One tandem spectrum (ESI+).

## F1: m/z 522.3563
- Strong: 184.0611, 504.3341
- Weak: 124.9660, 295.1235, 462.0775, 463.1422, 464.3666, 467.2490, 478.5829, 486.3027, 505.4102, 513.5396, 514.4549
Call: Best ion formula, uncertain: C26H53NO7P+. Much of the strong signal is not assigned to this ion. RT = 7.5 min

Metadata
Source: Homo sapiens
Acquired on: LTQ Velos ETD
Sample: clinical group: reference population (no known metabolic disease); method: lipidomics LC-MS/MS positive mode; material: cerebrospinal fluid
Title: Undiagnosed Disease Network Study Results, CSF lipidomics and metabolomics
